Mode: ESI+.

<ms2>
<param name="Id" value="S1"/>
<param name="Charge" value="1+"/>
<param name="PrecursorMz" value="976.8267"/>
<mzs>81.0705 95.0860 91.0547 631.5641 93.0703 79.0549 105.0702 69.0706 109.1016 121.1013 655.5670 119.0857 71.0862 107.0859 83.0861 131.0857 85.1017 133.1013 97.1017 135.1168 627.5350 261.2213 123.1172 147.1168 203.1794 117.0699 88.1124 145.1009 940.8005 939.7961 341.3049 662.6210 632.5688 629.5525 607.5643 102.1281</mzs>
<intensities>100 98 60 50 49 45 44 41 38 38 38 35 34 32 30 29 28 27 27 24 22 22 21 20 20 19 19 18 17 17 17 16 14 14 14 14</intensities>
<annotation>"C6H9+" "C7H11+" "C7H7+" "" "C7H9+" "C6H7+" "C8H9+" "C5H9+" "C8H13+" "C9H13+" "C43H75O4+" "C9H11+" "C5H11+" "C8H11+" "C6H11+" "C10H11+" "C6H13+" "C10H13+" "C7H13+" "C10H15+" "C41H71O4+" "C18H29O+" "C9H15+" "C11H15+" "C15H23+" "C9H9+" "" "C11H13+" "" "" "C21H41O3+" "" "" "C41H73O4+" "" ""</annotation>
</ms2>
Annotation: The ion is C63H110NO6+. This scan alone may not settle the call. Eluted at 13.1 min.

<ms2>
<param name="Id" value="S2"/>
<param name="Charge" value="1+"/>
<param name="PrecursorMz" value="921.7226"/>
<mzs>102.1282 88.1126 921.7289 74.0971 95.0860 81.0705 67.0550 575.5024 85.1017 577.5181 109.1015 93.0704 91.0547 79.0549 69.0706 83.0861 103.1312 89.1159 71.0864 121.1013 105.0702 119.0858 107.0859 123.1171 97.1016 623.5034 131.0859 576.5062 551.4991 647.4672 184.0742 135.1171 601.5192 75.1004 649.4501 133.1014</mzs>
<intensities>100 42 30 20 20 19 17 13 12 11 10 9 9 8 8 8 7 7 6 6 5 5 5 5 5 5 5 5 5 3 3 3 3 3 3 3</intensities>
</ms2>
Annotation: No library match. No formula scored well. Fragments with one fitting formula: 123.1171 C9H15+, 121.1013 C9H13+, 119.0858 C9H11+, 109.1015 C8H13+, 107.0859 C8H11+, 105.0702 C8H9+, 102.1282 C6H16N+, 97.1016 C7H13+, 95.0860 C7H11+, 93.0704 C7H9+, 91.0547 C7H7+, 88.1126 C5H14N+, 85.1017 C6H13+, 83.0861 C6H11+, 81.0705 C6H9+, 79.0549 C6H7+, 74.0971 C4H12N+, 71.0864 C5H11+, 69.0706 C5H9+, 67.0550 C5H7+. Eluted at 13.1 min.

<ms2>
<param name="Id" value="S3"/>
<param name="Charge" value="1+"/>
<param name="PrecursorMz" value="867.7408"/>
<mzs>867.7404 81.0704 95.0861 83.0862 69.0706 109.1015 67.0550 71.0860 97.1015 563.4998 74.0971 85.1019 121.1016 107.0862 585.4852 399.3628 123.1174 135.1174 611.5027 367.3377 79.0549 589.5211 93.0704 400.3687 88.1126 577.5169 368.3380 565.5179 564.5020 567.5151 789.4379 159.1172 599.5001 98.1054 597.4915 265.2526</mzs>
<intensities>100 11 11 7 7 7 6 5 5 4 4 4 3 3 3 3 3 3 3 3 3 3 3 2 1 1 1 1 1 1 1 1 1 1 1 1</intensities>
<annotation>"C54H100NaO6+ (precursor)" "C6H9+" "C7H11+" "C6H11+" "C5H9+" "C8H13+" "C5H7+" "C5H11+" "C7H13+" "C34H68NaO4+" "" "C6H13+" "C9H13+" "C8H11+" "C36H66NaO4+" "" "C9H15+" "C10H15+" "C38H68NaO4+" "C27H43+" "C6H7+" "" "C7H9+" "" "" "C35H70NaO4+" "" "" "" "" "" "C12H15+" "C37H68NaO4+" "" "" "C18H33O+"</annotation>
</ms2>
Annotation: C54H100NaO6+; most likely C54H100O6 as [M+Na]+. No structure assigned. Class: Glycerolipids. Eluted at 13.1 min.

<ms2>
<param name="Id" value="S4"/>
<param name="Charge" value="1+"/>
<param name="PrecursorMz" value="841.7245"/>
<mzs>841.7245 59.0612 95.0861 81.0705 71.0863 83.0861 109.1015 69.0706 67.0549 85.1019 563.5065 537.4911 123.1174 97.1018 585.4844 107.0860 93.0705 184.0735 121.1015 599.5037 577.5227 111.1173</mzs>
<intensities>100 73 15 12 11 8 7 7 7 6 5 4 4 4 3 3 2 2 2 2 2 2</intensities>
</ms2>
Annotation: The ion is C52H98NaO6+. Eluted at 13.1 min.

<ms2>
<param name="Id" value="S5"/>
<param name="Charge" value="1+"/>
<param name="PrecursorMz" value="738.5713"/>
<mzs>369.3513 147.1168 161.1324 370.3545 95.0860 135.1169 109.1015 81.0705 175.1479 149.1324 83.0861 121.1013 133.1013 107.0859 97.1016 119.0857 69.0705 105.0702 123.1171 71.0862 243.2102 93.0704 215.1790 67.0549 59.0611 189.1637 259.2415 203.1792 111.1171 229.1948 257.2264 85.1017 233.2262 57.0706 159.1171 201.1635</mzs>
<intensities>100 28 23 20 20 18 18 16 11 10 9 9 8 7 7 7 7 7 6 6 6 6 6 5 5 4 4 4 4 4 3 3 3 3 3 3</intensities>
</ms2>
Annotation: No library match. Formula candidates: C39H80NO11+ 0.52. If C39H80NO11+: fragment formulas: 369.3513 C27H45+, 259.2415 C19H31+, 243.2102 C18H27+, 229.1948 C17H25+, 215.1790 C16H23+, 203.1792 C15H23+, 189.1637 C14H21+, 175.1479 C13H19+, 161.1324 C12H17+, 149.1324 C11H17+, 147.1168 C11H15+, 135.1169 C10H15+, 133.1013 C10H13+, 123.1171 C9H15+, 121.1013 C9H13+, 119.0857 C9H11+, 111.1171 C8H15+, 109.1015 C8H13+, 107.0859 C8H11+, 105.0702 C8H9+, 97.1016 C7H13+, 95.0860 C7H11+, 93.0704 C7H9+, 83.0861 C6H11+, 81.0705 C6H9+, 71.0862 C5H11+, 69.0705 C5H9+, 67.0549 C5H7+. Eluted at 13.1 min.

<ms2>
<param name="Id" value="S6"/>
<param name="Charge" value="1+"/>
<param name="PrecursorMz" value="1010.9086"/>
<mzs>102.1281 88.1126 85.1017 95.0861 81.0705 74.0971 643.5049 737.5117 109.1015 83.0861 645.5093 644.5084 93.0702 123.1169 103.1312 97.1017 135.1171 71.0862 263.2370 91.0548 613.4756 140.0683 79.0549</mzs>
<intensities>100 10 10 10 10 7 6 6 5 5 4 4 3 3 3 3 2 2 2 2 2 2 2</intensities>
<annotation>"" "" "C6H13+" "C7H11+" "C6H9+" "" "" "" "C8H13+" "C6H11+" "" "" "" "" "" "" "" "" "" "" "" "" ""</annotation>
</ms2>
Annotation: Tentative composition C65H120NO6+. This scan alone may not settle the call. Eluted at 13.1 min.

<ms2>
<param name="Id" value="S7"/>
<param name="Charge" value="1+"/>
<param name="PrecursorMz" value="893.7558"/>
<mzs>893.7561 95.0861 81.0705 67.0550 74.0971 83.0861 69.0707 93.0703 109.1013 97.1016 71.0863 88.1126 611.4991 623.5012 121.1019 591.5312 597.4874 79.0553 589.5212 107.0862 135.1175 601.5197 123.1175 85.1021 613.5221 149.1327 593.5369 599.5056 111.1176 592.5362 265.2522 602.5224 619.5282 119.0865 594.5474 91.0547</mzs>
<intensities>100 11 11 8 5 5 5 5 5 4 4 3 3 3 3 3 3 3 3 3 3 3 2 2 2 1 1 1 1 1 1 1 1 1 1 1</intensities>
<annotation>"C56H102NaO6+ (precursor)" "C7H11+" "C6H9+" "C5H7+" "" "C6H11+" "C5H9+" "C7H9+" "C8H13+" "C7H13+" "C5H11+" "" "" "C39H68NaO4+" "C9H13+" "C36H72NaO4+" "" "C6H7+" "" "C8H11+" "C10H15+" "" "C9H15+" "C6H13+" "C40H69O4+" "C11H17+" "" "" "C8H15+" "" "" "" "" "C9H11+" "" "C7H7+"</annotation>
</ms2>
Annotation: Tentative composition C56H102NaO6+. Eluted at 13.1 min.

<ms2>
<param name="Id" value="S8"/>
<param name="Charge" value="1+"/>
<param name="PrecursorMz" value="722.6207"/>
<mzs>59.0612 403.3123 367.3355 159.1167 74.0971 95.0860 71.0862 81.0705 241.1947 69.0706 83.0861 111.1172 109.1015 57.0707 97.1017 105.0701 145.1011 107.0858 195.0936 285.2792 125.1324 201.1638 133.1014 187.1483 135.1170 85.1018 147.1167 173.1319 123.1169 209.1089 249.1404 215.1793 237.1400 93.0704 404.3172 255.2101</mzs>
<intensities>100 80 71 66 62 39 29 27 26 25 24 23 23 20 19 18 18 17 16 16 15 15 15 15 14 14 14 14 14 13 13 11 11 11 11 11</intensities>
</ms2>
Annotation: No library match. No formula scored well. Fragments with one fitting formula: 159.1167 C12H15+, 147.1167 C11H15+, 145.1011 C11H13+, 135.1170 C10H15+, 133.1014 C10H13+, 125.1324 C9H17+, 123.1169 C9H15+, 111.1172 C8H15+, 109.1015 C8H13+, 107.0858 C8H11+, 105.0701 C8H9+, 97.1017 C7H13+, 95.0860 C7H11+, 93.0704 C7H9+, 85.1018 C6H13+, 83.0861 C6H11+, 81.0705 C6H9+, 74.0971 C4H12N+, 71.0862 C5H11+, 69.0706 C5H9+, 59.0612 C2H7N2+, 57.0707 C4H9+. Eluted at 13.2 min.

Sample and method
Sample origin: Homo sapiens
Extract: chloroform/methanol (2:1)
Material: plasma
Study: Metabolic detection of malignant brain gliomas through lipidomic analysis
Keywords: Malignant brain gliomas, Lipidomics
Repository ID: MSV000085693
